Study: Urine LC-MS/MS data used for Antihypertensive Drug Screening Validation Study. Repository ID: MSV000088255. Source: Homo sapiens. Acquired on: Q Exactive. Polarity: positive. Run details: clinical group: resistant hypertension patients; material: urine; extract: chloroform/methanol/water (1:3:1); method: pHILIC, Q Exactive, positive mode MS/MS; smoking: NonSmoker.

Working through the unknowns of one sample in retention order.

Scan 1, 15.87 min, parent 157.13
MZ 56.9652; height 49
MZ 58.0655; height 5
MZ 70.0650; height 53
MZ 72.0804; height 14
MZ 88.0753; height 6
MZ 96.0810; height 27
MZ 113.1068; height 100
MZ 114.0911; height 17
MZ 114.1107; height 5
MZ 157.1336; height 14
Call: Not annotated.

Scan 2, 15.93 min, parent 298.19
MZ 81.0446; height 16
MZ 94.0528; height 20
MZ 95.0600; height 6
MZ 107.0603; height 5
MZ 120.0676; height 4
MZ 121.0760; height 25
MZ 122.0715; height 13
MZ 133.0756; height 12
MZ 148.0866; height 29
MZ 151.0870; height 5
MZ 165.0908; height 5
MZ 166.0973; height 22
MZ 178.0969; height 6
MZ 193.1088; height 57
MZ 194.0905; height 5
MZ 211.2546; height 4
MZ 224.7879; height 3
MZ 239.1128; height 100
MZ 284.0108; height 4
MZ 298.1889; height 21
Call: Fragments with one fitting formula: 166.0973 C8H12N3O+, 148.0866 C8H10N3+, 122.0715 C6H8N3+, 121.0760 C7H9N2+, 81.0446 C4H5N2+.

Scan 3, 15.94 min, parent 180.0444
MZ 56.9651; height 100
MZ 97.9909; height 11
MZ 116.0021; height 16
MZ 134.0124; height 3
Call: Probably not a sample metabolite as such: calcium adduct ion, CaC6H10N3O+. Estimated probability 0.90.

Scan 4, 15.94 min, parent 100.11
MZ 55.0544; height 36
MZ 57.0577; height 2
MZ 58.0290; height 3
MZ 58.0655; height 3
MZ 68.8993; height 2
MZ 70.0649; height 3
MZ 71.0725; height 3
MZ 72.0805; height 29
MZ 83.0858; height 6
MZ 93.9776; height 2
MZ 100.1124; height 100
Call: Fragments with one fitting formula: 72.0805 C4H10N+, 70.0649 C4H8N+.

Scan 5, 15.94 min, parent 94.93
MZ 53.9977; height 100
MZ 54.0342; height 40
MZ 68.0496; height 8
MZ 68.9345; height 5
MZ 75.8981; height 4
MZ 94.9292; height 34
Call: Not annotated.

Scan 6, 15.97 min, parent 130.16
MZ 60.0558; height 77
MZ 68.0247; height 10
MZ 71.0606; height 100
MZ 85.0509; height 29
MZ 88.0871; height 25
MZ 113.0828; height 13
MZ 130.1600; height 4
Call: Unassigned.

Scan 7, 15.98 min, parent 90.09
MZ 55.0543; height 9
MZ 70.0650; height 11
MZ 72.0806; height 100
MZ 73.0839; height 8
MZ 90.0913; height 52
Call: Fragments with one fitting formula: 72.0806 C4H10N+.

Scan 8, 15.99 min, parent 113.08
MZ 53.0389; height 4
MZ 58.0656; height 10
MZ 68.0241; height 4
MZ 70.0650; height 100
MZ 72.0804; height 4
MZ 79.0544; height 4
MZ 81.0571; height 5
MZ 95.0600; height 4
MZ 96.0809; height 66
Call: No annotation.

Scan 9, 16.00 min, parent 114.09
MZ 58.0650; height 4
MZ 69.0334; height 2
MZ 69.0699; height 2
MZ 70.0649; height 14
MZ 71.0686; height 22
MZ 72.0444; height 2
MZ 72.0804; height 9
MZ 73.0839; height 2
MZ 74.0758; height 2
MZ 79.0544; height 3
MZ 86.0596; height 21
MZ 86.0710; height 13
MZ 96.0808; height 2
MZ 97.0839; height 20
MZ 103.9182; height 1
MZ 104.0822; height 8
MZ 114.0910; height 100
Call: Fragments with one fitting formula: 86.0710 C3H8N3+, 86.0596 C4H8NO+, 72.0804 C4H10N+, 70.0649 C4H8N+, 58.0650 C3H8N+. Commonly read as 70.0649 (proline immonium), though other structures fit.

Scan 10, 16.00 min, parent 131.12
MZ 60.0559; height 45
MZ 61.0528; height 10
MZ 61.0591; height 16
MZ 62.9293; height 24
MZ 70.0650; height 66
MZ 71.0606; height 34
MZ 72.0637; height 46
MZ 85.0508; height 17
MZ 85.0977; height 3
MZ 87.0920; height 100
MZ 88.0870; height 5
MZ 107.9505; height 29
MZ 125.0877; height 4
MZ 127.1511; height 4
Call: Fragments with one fitting formula: 87.0920 C4H11N2+, 71.0606 C3H7N2+.

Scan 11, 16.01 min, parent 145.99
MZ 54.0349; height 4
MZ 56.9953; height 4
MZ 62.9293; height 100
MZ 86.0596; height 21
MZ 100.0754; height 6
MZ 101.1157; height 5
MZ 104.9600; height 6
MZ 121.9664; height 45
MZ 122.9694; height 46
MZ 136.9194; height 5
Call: Reads as inorganic or metal-containing ion. Estimated probability 0.80.

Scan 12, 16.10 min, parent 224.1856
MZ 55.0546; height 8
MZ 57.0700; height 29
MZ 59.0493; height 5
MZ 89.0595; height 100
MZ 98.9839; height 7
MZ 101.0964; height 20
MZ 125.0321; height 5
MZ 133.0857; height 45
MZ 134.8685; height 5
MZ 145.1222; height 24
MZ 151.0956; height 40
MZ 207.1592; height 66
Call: No confident match or formula.

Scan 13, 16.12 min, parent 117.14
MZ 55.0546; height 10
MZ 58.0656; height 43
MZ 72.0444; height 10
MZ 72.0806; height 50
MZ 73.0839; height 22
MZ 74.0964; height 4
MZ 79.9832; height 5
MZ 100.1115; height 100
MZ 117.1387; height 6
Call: Fragments with one fitting formula: 72.0806 C4H10N+, 58.0656 C3H8N+.

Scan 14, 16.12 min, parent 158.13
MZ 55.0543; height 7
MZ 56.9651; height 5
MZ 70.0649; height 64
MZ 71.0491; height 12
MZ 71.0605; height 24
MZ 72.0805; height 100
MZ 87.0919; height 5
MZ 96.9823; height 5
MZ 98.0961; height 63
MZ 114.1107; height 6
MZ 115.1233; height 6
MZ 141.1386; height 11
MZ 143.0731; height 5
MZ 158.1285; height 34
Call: Fragments with one fitting formula: 98.0961 C6H12N+, 72.0805 C4H10N+, 71.0605 C3H7N2+, 71.0491 C4H7O+, 70.0649 C4H8N+. Commonly read as 70.0649 (proline immonium), though other structures fit.

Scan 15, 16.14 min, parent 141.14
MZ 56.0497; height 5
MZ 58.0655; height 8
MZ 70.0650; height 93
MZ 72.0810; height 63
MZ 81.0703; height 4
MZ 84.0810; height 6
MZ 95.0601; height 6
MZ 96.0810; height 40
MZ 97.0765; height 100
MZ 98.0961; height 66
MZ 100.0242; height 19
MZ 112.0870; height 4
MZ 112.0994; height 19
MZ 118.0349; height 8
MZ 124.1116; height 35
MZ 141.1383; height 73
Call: Fragments with one fitting formula: 98.0961 C6H12N+, 97.0765 C5H9N2+, 96.0810 C6H10N+, 72.0810 C4H10N+, 70.0650 C4H8N+. Commonly read as 70.0650 (proline immonium), though other structures fit.
